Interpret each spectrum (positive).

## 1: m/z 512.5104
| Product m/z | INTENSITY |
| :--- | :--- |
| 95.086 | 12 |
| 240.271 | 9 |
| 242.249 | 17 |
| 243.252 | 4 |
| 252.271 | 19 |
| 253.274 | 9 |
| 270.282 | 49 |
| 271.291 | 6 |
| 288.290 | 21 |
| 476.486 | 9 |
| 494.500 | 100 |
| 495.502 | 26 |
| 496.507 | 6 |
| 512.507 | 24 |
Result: Losses from the precursor: H2O to 494.500. Fragments with one fitting formula: 95.086 C7H11+. Formula: undetermined. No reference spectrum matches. Retention time: 9.0 min.

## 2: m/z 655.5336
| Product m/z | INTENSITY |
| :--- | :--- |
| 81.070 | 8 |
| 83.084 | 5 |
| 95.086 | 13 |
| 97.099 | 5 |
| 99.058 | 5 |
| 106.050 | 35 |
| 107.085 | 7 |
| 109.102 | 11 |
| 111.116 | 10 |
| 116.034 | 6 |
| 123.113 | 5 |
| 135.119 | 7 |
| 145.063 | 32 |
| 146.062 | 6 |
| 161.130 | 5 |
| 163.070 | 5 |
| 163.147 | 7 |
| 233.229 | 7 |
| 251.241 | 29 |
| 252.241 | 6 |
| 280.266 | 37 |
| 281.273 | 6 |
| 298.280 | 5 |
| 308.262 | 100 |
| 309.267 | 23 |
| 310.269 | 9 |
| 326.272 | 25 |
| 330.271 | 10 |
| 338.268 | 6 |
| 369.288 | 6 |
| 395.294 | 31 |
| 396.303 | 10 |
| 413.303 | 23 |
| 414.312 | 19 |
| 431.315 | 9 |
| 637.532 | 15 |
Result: Fragments with one fitting formula: 163.147 C12H19+, 116.034 C4H6NO3+, 111.116 C8H15+, 107.085 C8H11+, 106.050 C3H8NO3+, 95.086 C7H11+, 81.070 C6H9+. Formula: undetermined. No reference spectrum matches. Retention time: 9.0 min.

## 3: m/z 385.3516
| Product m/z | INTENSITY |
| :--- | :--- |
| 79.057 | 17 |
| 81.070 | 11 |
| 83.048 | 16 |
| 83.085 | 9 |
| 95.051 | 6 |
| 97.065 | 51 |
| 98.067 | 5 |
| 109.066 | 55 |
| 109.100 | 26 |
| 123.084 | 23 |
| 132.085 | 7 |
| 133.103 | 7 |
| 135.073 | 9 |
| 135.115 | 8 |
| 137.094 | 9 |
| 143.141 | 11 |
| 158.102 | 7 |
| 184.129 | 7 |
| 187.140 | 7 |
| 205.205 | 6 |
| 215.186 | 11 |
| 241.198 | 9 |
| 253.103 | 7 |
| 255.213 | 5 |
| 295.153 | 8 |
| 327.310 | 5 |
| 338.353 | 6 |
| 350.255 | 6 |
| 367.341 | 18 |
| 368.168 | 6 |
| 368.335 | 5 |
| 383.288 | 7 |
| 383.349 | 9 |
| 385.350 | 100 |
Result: Losses from the precursor: H2O to 367.341. Fragments with one fitting formula: 109.100 C8H13+, 97.065 C6H9O+, 83.085 C6H11+, 81.070 C6H9+. Formula: undetermined. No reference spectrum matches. Retention time: 9.1 min.

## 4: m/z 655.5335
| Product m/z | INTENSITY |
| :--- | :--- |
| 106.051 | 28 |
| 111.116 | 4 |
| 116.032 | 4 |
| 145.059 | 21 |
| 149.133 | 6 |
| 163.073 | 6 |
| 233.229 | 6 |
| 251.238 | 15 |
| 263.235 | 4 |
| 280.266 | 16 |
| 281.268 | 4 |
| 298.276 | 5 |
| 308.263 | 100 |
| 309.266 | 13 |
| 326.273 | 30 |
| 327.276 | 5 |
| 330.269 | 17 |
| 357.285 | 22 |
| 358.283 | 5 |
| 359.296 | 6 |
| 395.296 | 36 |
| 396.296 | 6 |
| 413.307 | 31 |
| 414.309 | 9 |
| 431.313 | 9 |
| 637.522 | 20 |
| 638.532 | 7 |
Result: Ion formula probably C42H71O5+. A better scan would help confirm this. Much of the strong signal is not assigned to this ion. Retention time: 9.1 min.

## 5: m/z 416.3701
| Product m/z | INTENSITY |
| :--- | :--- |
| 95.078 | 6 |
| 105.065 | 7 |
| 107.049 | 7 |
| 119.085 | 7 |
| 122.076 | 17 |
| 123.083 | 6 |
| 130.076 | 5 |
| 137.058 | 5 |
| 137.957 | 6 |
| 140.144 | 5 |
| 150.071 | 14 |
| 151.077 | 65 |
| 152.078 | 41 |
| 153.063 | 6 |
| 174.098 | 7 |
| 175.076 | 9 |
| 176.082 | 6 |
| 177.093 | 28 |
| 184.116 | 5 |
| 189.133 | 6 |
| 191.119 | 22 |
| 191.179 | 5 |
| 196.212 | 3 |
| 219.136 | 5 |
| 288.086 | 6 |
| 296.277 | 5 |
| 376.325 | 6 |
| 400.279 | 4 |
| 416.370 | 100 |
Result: Fragments with one fitting formula: 119.085 C9H11+, 107.049 C7H7O+, 105.065 C3H9N2O2+. Formula: undetermined. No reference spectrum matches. Retention time: 9.1 min.

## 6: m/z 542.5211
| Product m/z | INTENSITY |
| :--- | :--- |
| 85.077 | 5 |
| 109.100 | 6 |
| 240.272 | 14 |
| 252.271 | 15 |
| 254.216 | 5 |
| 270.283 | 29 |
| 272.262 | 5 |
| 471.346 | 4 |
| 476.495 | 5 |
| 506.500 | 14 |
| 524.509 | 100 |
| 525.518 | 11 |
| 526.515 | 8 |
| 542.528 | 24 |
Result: Losses from the precursor: H2O to 524.509. Fragments with one fitting formula: 109.100 C8H13+. Formula: undetermined. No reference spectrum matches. Retention time: 9.1 min.

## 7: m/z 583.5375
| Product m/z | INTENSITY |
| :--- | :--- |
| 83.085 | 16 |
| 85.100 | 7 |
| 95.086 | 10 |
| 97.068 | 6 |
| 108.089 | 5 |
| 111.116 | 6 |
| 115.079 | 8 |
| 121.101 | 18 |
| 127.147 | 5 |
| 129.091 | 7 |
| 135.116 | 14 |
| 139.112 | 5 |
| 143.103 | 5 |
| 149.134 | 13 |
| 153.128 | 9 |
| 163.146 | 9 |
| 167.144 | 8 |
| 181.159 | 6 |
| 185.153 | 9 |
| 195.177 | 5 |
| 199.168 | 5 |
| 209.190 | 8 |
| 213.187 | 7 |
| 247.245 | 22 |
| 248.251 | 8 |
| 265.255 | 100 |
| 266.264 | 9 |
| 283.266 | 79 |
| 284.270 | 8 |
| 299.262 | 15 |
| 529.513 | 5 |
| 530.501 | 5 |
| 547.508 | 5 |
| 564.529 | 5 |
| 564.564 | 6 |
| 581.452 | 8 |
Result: Fragments with one fitting formula: 139.112 C9H15O+, 135.116 C10H15+, 129.091 C7H13O2+, 121.101 C9H13+, 111.116 C8H15+, 95.086 C7H11+, 85.100 C6H13+, 83.085 C6H11+. Formula: undetermined. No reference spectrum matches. Retention time: 9.2 min.

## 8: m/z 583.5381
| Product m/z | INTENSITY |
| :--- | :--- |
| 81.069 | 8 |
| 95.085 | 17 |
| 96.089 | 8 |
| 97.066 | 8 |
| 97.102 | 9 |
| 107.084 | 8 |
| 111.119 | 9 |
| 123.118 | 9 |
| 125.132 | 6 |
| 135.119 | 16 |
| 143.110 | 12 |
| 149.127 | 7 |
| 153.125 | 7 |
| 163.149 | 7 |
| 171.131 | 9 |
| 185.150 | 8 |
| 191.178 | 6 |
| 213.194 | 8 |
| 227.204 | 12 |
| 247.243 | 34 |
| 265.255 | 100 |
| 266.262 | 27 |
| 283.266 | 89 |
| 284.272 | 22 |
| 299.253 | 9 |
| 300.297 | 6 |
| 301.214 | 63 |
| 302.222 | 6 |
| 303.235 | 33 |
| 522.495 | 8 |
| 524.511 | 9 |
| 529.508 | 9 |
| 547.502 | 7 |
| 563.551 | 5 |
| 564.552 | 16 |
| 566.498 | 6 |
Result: Fragments with one fitting formula: 125.132 C9H17+, 107.084 C8H11+, 95.085 C7H11+, 81.069 C6H9+. Formula: undetermined. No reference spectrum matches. Retention time: 9.2 min.

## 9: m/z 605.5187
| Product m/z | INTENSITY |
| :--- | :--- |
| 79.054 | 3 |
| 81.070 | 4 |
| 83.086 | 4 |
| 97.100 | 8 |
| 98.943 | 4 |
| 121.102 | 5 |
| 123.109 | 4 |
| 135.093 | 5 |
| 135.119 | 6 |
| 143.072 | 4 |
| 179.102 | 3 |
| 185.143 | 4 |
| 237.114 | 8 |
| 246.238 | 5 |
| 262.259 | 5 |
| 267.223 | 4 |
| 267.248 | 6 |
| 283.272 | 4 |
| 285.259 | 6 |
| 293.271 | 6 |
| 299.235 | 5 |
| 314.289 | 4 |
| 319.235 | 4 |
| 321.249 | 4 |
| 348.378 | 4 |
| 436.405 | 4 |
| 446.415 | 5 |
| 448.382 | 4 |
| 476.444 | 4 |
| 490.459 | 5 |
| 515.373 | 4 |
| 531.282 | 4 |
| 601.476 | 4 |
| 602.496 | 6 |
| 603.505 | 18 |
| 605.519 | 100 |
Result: Fragments with one fitting formula: 97.100 C7H13+, 83.086 C6H11+, 81.070 C6H9+, 79.054 C6H7+. Formula: undetermined. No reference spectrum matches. Retention time: 9.3 min.

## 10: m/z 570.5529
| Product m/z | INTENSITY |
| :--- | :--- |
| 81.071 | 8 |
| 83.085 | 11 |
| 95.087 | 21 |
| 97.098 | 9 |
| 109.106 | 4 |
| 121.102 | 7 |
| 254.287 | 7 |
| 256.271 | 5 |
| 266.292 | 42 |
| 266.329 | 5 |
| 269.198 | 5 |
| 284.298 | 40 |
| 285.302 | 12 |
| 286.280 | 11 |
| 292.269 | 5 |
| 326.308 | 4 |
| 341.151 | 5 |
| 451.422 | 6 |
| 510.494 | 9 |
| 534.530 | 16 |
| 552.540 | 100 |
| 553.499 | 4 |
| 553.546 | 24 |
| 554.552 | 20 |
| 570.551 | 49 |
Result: Losses from the precursor: H2O to 552.540, 2 H2O to 534.530. Fragments with one fitting formula: 121.102 C9H13+, 83.085 C6H11+. Formula: undetermined. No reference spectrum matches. Retention time: 9.3 min.

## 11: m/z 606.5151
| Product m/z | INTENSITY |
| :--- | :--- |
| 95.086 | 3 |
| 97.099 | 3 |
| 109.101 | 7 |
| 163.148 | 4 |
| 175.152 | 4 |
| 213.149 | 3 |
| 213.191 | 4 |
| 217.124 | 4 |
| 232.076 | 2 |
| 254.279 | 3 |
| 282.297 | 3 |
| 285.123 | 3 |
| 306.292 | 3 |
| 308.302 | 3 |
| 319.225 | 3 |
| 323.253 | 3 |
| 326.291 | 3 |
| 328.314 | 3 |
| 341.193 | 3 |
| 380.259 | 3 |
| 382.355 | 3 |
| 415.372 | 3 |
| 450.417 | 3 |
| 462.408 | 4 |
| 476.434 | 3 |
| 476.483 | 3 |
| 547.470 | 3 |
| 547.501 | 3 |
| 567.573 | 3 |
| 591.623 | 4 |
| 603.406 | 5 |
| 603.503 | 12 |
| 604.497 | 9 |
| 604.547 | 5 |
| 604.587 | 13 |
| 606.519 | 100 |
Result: Fragments with one fitting formula: 163.148 C12H19+, 109.101 C8H13+, 95.086 C7H11+. Formula: undetermined. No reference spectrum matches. Retention time: 9.3 min.

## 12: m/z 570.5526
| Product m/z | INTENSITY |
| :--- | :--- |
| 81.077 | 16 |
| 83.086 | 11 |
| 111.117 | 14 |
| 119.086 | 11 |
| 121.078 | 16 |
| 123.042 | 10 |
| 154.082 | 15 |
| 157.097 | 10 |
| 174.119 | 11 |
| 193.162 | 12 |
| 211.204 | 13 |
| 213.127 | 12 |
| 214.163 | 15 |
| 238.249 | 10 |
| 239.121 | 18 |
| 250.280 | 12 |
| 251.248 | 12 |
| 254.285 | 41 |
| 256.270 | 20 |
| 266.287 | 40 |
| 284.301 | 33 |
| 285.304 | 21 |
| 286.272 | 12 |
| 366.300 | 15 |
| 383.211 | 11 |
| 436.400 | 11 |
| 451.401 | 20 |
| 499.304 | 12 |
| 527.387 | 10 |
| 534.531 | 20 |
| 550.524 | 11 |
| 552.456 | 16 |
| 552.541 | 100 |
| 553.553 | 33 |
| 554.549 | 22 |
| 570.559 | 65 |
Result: Losses from the precursor: H2O to 552.541, 2 H2O to 534.531. Fragments with one fitting formula: 111.117 C8H15+, 83.086 C6H11+. Formula: undetermined. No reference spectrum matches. Retention time: 9.3 min.

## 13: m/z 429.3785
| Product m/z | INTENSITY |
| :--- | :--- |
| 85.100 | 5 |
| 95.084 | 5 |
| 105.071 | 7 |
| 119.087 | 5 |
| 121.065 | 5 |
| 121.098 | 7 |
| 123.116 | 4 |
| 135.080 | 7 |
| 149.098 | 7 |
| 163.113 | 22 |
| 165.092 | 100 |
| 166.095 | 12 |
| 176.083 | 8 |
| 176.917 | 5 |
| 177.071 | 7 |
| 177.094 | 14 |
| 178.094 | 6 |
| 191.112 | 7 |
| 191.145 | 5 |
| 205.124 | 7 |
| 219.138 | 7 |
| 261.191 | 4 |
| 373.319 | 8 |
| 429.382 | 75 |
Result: Fragments with one fitting formula: 135.080 C9H11O+, 121.065 C8H9O+, 95.084 C7H11+. Formula: undetermined. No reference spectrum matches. Retention time: 9.3 min.

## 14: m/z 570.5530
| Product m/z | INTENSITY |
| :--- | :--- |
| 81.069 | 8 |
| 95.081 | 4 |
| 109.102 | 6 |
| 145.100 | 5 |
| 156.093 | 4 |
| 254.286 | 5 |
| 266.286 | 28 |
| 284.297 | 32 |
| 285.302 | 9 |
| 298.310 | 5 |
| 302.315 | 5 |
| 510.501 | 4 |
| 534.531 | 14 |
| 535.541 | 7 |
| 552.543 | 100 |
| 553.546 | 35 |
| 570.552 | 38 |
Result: Losses from the precursor: H2O to 552.543, 2 H2O to 534.531. Fragments with one fitting formula: 145.100 C11H13+, 81.069 C6H9+. Formula: undetermined. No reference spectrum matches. Retention time: 9.3 min.

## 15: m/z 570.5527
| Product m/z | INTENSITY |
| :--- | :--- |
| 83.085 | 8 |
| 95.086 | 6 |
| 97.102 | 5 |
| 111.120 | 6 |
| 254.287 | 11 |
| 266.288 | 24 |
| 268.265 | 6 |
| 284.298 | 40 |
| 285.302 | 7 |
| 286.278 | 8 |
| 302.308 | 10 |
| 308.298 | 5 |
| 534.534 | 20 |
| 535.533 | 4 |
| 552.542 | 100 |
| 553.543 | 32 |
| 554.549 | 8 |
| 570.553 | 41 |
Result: Losses from the precursor: H2O to 552.542. Fragments with one fitting formula: 95.086 C7H11+, 83.085 C6H11+. Formula: undetermined. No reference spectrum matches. Retention time: 9.3 min.

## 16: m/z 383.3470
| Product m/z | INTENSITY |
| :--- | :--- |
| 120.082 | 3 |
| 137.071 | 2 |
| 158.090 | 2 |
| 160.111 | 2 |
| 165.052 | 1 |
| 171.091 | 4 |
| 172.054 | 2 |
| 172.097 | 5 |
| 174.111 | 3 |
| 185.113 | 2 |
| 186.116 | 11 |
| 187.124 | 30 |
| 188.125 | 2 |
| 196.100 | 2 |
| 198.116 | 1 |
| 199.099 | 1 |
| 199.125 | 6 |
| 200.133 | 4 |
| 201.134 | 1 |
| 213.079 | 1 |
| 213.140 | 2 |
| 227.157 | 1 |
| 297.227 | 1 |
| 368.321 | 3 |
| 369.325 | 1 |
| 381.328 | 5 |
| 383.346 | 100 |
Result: Fragments with one fitting formula: 171.091 C11H11N2+, 160.111 C11H14N+. Formula: undetermined. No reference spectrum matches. Retention time: 9.3 min.

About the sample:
Sample origin: Homo sapiens
Acquired on: maXis
Study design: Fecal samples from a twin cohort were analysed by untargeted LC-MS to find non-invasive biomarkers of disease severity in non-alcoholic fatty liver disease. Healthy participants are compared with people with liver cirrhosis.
Clinical group: healthy
Method: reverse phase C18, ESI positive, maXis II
Material: feces
Extract: methanol-water (1:1)
Data set: twin study
